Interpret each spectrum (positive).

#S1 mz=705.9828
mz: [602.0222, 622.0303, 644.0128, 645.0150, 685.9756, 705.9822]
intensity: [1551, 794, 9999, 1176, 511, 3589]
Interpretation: Unassigned. Retention 103 s.

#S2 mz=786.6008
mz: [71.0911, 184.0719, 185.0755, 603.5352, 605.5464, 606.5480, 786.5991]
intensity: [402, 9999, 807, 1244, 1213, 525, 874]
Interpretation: Tentative composition C44H85NO8P+. This scan alone may not settle the call. Retention 436 s.

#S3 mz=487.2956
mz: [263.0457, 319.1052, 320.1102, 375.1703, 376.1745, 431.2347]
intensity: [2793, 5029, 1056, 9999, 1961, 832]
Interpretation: The ion is C29H44O4P+. Retention 500 s.

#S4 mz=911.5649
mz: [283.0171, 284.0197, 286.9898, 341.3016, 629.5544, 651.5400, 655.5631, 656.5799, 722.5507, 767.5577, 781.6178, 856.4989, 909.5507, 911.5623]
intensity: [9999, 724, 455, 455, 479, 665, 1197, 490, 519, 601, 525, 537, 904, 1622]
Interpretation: The ion is C47H85NaO13P+. Retention 527 s.

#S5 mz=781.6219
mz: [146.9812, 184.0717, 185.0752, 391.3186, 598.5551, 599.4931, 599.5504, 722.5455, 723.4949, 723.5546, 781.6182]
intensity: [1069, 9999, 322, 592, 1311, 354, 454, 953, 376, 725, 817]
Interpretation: Main product ions: 722.5455 C40H78NNaO6P+, 391.3186 C23H44NaO3+. The ion is C43H87N2NaO6P+. Retention 561 s.

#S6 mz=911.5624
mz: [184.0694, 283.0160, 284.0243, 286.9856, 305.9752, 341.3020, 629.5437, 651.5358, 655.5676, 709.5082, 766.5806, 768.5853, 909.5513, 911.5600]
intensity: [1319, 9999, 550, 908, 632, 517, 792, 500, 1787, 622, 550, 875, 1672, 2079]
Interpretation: Ion C47H85NaO13P+, likely [M+Na]+ of C47H85O13P; structure open. This scan alone may not settle the call. Estimated probability 0.85. Retention 563 s.

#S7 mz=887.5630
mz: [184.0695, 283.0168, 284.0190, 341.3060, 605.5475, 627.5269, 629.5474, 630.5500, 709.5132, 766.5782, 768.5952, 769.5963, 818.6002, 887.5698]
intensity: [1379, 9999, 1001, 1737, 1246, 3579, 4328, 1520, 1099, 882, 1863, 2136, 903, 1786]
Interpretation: Fragments: 709.5132 C39H75NaO7P+, 629.5474 C39H74NaO4+, 605.5475 C37H74NaO4+, 341.3060 C21H41O3+, 283.0168 C15H8O4P+. Ion C45H85NaO13P+, likely [M+Na]+ of C45H85O13P; structure open. Estimated probability 0.88. Retention 570 s.

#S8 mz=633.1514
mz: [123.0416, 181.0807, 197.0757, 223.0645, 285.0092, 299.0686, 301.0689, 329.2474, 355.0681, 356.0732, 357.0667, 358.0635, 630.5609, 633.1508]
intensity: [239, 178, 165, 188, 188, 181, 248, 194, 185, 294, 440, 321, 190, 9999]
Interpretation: Reads as siloxane background ion. This scan alone may not settle the call. Estimated probability 0.93. Retention 580 s.

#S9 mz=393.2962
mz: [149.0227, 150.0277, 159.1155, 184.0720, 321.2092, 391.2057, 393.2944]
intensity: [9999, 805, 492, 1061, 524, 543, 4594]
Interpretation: Tentative composition C22H42NaO4+. This scan alone may not settle the call. Retention 594 s.

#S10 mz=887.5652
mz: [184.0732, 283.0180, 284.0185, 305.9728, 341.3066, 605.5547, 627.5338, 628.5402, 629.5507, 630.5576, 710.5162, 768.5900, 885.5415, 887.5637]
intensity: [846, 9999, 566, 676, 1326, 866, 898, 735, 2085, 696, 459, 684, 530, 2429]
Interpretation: Peaks explained: 341.3066 C21H41O3+, 283.0180 C6H13NaO9P+. Ion C45H85NaO13P+, likely [M+Na]+ of C45H85O13P; structure open. Likely class: Glycerophospholipids. Estimated probability 0.90. Retention 604 s.

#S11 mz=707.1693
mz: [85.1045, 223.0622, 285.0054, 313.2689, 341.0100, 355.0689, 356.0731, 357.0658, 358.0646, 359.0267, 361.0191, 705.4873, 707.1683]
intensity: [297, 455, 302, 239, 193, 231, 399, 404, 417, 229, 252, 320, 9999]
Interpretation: Reads as siloxane background ion. This scan alone may not settle the call. Estimated probability 0.93. Retention 612 s.

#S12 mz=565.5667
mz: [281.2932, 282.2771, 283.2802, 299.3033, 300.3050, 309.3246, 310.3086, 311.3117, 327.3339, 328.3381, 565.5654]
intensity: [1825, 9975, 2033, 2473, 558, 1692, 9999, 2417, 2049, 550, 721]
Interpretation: Tentative composition C36H73N2O2+. The call may need more than this one scan. Retention 618 s.

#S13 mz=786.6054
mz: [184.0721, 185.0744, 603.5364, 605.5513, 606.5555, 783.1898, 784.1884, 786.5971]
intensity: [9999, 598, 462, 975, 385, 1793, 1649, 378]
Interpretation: The ion is C44H85NO8P+. Retention 639 s.

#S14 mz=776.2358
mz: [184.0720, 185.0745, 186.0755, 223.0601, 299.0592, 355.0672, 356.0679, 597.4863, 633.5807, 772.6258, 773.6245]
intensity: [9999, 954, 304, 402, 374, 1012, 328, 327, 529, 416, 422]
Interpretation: Reads as siloxane background ion. Estimated probability 0.95. Retention 642 s.

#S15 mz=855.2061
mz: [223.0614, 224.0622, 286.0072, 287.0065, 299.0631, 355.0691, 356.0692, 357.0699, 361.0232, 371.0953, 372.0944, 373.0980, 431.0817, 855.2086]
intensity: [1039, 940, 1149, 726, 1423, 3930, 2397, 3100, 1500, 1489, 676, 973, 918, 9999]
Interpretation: Reads as siloxane background ion. Estimated probability 0.95. Retention 669 s.

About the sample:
Instrument: maXis
Run details: blank injection
Run details: material: food; extract: ethanol; method: C18 RP-UPLC, Bruker maXis Impact QTOF
Study: ONR - Human Diet - QTOF
MassIVE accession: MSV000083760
